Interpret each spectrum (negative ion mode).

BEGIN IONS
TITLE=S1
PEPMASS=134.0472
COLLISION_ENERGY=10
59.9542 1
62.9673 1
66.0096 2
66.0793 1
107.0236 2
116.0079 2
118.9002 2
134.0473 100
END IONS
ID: Ion formula probably C5H4N5-. The spectrum may be mixed. Eluted at 3.3 min.

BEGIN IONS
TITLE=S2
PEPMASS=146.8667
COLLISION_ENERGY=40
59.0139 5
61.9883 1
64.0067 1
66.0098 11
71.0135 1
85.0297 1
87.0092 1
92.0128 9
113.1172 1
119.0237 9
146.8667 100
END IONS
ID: No confident formula. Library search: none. Eluted at 3.3 min.

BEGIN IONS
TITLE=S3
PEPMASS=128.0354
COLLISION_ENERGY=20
57.0346 1 C3H5O- loss of C2HNO2
72.9431 1
84.0456 1 C4H6NO- loss of CO2
128.0354 100 C5H6NO3- (precursor)
END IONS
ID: The ion is C5H6NO3-. Eluted at 3.3 min.

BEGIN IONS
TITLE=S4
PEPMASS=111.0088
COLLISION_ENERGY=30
55.0191 30 C3H3O- loss of C2O2
67.0191 19 C4H3O- loss of CO2
68.0257 6
80.9652 100
83.0139 80 C4H3O2- loss of CO
111.0091 81 C5H3O3- (precursor)
END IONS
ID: C5H3O3-; most likely C5H4O3 as [M-H]-. No structure assigned. The spectrum may be mixed. Eluted at 3.3 min.
Possible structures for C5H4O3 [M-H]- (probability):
  3-hydroxy-2H-pyran-2-one, O=c1occcc1O, p=0.30
  5-hydroxyfuran-2-carbaldehyde, O=Cc1ccc(O)o1, p=0.14
  2-hydroxyfuran-3-carbaldehyde, O=Cc1ccoc1O, p=0.11
  5-hydroxypyran-2-one, O=c1ccc(O)co1, p=0.11
  not listed, p=0.34

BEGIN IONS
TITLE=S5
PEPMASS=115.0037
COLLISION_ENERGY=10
59.0140 26 C2H3O2- loss of C2O2
71.0140 100 C3H3O2- loss of CO2
82.9299 13
84.9389 19
86.9544 16
87.0092 15 C3H3O3- loss of CO
99.9258 63
115.0039 41 C4H3O4- (precursor)
END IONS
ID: C4H3O4-; most likely C4H4O4 as [M-H]-. No structure assigned. A better scan would help confirm this. Eluted at 3.3 min.
Possible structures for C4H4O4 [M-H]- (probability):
  Glycolide, O=C1COC(=O)CO1, p=0.31
  2,4-dihydroxyfuran-3-one, O=C1C(O)=COC1O, p=0.04
  not listed, p=0.65

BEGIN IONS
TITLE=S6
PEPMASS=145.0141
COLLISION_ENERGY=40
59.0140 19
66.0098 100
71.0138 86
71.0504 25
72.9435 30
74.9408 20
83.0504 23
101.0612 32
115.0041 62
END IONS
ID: The ion is C5H5O5-. The spectrum may be mixed. Eluted at 3.3 min.

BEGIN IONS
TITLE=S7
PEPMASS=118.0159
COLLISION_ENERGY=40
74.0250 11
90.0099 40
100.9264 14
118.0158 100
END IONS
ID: The ion is C4N5-. Eluted at 3.3 min.

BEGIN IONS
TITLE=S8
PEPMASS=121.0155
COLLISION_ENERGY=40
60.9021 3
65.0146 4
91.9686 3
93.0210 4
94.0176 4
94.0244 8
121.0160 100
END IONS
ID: Ion formula probably C4HN4O-. Eluted at 3.3 min.

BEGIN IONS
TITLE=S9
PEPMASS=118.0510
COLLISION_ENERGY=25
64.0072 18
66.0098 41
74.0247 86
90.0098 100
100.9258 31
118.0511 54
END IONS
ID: The ion is C4H8NO3-. The spectrum may be mixed. Eluted at 3.3 min.

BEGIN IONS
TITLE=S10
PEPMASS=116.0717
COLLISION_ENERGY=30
72.0455 6 C3H6NO- loss of C2H4O
74.0248 15 C2H4NO2- loss of C3H6
78.1105 2
98.0248 6
99.9257 10
116.0717 100 C5H10NO2- (precursor)
END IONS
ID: C5H10NO2-; most likely C5H11NO2 as [M-H]-. No structure assigned. Eluted at 3.4 min.
Possible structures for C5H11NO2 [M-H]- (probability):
  VALINE, CC(C)C(N)C(=O)O, p=0.21
  Norvaline, CCCC(N)C(=O)O, p=0.06
  2-(propylamino)acetic acid, CCCNCC(=O)O, p=0.05
  2-(propan-2-ylamino)acetic acid, CC(C)NCC(=O)O, p=0.05
  not listed, p=0.63

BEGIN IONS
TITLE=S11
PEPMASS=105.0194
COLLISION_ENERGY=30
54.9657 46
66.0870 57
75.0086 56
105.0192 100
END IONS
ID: Ion formula probably C3H5O4-. The spectrum may be mixed. Eluted at 3.4 min.

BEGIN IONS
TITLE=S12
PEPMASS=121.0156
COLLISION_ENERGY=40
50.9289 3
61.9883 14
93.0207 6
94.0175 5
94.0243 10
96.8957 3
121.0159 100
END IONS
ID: Ion formula probably C4HN4O-. A better scan would help confirm this. Eluted at 3.4 min.

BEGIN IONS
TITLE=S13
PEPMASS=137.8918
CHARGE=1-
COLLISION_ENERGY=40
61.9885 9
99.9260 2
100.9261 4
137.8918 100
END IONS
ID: Reads as inorganic or metal-containing ion. A better scan would help confirm this. Eluted at 3.4 min.

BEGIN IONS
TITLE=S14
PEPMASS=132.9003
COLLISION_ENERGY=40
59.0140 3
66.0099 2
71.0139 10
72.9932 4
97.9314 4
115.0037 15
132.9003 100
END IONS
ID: No confident formula. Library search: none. Eluted at 3.4 min.

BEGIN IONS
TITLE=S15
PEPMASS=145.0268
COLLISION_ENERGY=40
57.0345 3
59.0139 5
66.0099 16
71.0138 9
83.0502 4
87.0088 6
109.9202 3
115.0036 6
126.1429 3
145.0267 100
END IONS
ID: C5HN6-; most likely C5H2N6 as [M-H]-. No structure assigned. The spectrum may be mixed. Eluted at 3.4 min.

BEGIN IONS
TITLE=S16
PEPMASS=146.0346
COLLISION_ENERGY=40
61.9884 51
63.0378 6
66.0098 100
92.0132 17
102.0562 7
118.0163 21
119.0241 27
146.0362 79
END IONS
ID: Precursor loses HCN to 119.0241. No confident formula. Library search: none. Eluted at 3.4 min.

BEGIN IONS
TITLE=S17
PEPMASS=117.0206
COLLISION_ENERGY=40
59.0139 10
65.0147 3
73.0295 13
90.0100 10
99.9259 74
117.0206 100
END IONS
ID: Reads as inorganic or metal-containing ion. A better scan would help confirm this. The spectrum may be mixed. Eluted at 3.4 min.

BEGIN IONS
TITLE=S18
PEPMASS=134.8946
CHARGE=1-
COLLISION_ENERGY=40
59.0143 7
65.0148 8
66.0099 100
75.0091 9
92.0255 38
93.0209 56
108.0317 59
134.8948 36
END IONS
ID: No confident formula. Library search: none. The spectrum may be mixed. Eluted at 3.4 min.

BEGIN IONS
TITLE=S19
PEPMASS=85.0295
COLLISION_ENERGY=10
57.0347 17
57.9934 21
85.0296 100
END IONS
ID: C4H5O2-; most likely C4H6O2 as [M-H]-. No structure assigned. The spectrum may be mixed. Eluted at 3.4 min.

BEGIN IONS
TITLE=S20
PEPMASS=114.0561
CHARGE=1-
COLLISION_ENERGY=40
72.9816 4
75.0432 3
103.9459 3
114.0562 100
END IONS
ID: Ion formula probably C5H8NO2-. Eluted at 3.5 min.

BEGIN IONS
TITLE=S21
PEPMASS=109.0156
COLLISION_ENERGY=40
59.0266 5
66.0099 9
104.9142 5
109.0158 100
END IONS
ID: C3HN4O-; most likely C3H2N4O as [M-H]-. No structure assigned. Eluted at 3.5 min.

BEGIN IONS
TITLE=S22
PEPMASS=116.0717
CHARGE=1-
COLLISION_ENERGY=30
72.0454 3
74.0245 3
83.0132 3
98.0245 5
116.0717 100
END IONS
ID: C5H10NO2-; most likely C5H11NO2 as [M-H]-. No structure assigned. Eluted at 3.5 min.

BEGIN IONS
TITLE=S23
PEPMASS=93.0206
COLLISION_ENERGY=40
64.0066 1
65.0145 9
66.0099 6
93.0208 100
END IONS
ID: C3HN4-; most likely C3H2N4 as [M-H]-. No structure assigned. Eluted at 3.5 min.

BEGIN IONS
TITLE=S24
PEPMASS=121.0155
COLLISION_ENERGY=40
65.0146 3 C3HN2- loss of CN2O
66.0098 5
93.0212 3
94.0243 7
121.0160 100 C4HN4O- (precursor)
END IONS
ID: Ion formula probably C4HN4O-. Eluted at 3.5 min.

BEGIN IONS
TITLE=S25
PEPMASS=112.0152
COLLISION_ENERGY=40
68.0017 27 C2N2O-•
68.9956 10
112.0156 100 C3H2N3O2- (precursor)
END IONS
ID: C3H2N3O2-; most likely C3H3N3O2 as [M-H]-. No structure assigned. The spectrum may be mixed. Eluted at 3.5 min.

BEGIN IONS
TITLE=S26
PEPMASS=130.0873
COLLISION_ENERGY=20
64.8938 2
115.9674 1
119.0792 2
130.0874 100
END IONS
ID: The ion is C6H12NO2-. Eluted at 3.5 min.

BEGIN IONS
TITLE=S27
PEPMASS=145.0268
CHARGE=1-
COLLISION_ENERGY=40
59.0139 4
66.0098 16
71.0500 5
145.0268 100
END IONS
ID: Ion formula probably C5HN6-. A better scan would help confirm this. Eluted at 3.5 min.

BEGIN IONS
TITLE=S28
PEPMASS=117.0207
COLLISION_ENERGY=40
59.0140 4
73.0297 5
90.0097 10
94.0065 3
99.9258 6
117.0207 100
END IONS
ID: The ion is C5HN4-. May be an in-source fragment. Eluted at 3.5 min.

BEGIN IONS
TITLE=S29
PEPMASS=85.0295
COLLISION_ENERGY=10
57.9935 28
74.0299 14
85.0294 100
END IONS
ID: The ion is C4H5O2-. A better scan would help confirm this. The spectrum may be mixed. Eluted at 3.5 min.

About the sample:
Instrument: Thermo Orbitrap Exploris 120
Run details: run type: pooled QC; chromatography: HILIC; Premier ZHILIC column (2.1 × 100 mm, 1.7 μm); material: Colon
Title: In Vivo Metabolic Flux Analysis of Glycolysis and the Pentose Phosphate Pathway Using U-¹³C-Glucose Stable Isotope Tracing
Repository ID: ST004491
